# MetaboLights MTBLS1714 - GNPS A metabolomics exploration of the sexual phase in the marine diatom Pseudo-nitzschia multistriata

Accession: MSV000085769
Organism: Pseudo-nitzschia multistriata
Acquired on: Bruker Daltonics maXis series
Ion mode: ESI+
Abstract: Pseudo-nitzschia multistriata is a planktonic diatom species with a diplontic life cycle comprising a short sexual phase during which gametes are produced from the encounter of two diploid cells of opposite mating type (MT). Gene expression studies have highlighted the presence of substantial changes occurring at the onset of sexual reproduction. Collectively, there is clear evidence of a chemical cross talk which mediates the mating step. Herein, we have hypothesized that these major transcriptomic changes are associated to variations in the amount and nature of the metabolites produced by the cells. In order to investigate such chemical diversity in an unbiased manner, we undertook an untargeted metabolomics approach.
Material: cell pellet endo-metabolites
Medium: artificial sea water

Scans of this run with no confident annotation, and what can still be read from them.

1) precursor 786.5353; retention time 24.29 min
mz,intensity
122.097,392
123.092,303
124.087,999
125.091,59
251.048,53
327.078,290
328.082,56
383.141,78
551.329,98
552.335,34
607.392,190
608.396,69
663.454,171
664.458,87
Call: Low-mass fragments fit 123.092 C7H11N2+, 122.097 C8H12N+.

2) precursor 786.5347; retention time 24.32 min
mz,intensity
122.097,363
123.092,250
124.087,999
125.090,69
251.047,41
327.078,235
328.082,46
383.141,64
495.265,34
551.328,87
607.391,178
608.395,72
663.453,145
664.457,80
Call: Low-mass fragments fit 123.092 C7H11N2+, 122.097 C8H12N+.

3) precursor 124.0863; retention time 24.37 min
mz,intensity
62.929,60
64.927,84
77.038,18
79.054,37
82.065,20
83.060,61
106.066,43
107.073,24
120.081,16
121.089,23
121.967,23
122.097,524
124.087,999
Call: Best ion formula, uncertain: C6H10N3+. This spectrum alone may not be enough to confirm it.

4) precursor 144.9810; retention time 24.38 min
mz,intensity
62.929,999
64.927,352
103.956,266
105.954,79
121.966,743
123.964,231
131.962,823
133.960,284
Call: Likely inorganic or metal-containing ion.

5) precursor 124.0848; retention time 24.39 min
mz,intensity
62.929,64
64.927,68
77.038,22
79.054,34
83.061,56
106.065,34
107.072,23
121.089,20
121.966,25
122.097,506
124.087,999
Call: No annotation.

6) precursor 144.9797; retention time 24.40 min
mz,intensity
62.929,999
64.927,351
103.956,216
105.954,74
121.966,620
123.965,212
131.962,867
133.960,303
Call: Likely inorganic or metal-containing ion.

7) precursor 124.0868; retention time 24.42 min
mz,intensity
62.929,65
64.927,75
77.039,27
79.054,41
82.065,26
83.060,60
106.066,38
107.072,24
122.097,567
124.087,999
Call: Best ion formula, uncertain: C6H10N3+. This spectrum alone may not be enough to confirm it.

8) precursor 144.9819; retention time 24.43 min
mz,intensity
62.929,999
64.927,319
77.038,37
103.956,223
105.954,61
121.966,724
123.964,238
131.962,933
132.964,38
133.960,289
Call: Likely inorganic or metal-containing ion.

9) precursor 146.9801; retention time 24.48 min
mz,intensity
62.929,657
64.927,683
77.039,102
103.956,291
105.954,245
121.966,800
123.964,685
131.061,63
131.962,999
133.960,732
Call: Likely inorganic or metal-containing ion.

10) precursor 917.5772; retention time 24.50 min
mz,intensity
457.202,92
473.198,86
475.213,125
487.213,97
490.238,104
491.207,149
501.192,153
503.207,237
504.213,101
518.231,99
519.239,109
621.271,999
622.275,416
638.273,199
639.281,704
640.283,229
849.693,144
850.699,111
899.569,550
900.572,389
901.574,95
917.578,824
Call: Best ion formula, uncertain: C56H77N4O7+. A better scan would help confirm this.
Ranked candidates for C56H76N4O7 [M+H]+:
C=Cc1c(C)c2cc3nc(c4c5nc(cc6[nH]c(cc1[nH]2)c(C)c6CC)C(C)=C5C(=O)OC4(OC)C(=O)OC)C(CCC(=O)OCC=C(C)CCCC(C)CCCC(C)CCCC(C)C)C3C, p=31%
C=Cc1c2[nH]c(c1C)C=C1N=C(C(=C(O)C(=O)OC)C3=NC(=CC4=NC(=C2)C(C)=C4CC)C(C)=C3C(=O)OC)C(CCC(=O)OCC=C(C)CCCC(C)CCCC(C)CCCC(C)C)C1C, p=3%
something else, p=66%
Annotated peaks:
917.578 C56H77N4O7+ precursor
899.569 C56H75N4O6+ (H2O lost)
639.281 C36H39N4O7+
638.273 C36H38N4O7+•
621.271 C36H37N4O6+
490.238 C33H32NO3+

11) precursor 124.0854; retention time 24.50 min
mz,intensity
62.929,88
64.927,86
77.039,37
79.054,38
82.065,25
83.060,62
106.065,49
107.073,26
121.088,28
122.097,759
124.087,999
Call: Low-mass fragments fit 83.060 C4H7N2+, 79.054 C6H7+.

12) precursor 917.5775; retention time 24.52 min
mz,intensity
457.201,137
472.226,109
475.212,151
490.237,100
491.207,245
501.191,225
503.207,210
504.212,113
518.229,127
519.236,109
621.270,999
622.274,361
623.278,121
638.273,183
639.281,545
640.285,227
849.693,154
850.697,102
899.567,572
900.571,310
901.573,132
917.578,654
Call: Best ion formula, uncertain: C56H77N4O7+. A better scan would help confirm this.
Ranked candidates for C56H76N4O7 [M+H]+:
C=Cc1c(C)c2cc3nc(c4c5nc(cc6[nH]c(cc1[nH]2)c(C)c6CC)C(C)=C5C(=O)OC4(OC)C(=O)OC)C(CCC(=O)OCC=C(C)CCCC(C)CCCC(C)CCCC(C)C)C3C, p=31%
C=Cc1c2[nH]c(c1C)C=C1N=C(C(=C(O)C(=O)OC)C3=NC(=CC4=NC(=C2)C(C)=C4CC)C(C)=C3C(=O)OC)C(CCC(=O)OCC=C(C)CCCC(C)CCCC(C)CCCC(C)C)C1C, p=3%
something else, p=66%
Annotated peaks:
917.578 C56H77N4O7+ precursor
899.567 C56H75N4O6+ (H2O lost)
639.281 C36H39N4O7+
638.273 C36H38N4O7+•
621.270 C36H37N4O6+
519.236 C31H35O7+
518.229 C29H32N3O6+
504.212 C28H30N3O6+
490.237 C33H32NO3+

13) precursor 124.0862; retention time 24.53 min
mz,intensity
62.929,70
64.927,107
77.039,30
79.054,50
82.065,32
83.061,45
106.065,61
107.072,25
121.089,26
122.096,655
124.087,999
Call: Low-mass fragments fit 83.061 C4H7N2+, 79.054 C6H7+.

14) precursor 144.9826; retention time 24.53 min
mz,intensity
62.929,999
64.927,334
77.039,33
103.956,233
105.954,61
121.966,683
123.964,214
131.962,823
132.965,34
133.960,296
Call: Likely inorganic or metal-containing ion.

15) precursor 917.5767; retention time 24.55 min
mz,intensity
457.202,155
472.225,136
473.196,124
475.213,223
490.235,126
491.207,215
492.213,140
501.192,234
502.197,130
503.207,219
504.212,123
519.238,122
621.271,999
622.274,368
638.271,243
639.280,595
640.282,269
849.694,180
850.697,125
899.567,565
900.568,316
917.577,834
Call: Best ion formula, uncertain: C56H77N4O7+. A better scan would help confirm this.
Ranked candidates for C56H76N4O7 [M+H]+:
C=Cc1c(C)c2cc3nc(c4c5nc(cc6[nH]c(cc1[nH]2)c(C)c6CC)C(C)=C5C(=O)OC4(OC)C(=O)OC)C(CCC(=O)OCC=C(C)CCCC(C)CCCC(C)CCCC(C)C)C3C, p=31%
C=Cc1c2[nH]c(c1C)C=C1N=C(C(=C(O)C(=O)OC)C3=NC(=CC4=NC(=C2)C(C)=C4CC)C(C)=C3C(=O)OC)C(CCC(=O)OCC=C(C)CCCC(C)CCCC(C)CCCC(C)C)C1C, p=3%
something else, p=66%
Annotated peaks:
917.577 C56H77N4O7+ precursor
899.567 C56H75N4O6+ (H2O lost)
639.280 C36H39N4O7+
638.271 C36H38N4O7+•
621.271 C36H37N4O6+
504.212 C28H30N3O6+
502.197 C28H28N3O6+
492.213 C27H30N3O6+
490.235 C28H32N3O5+
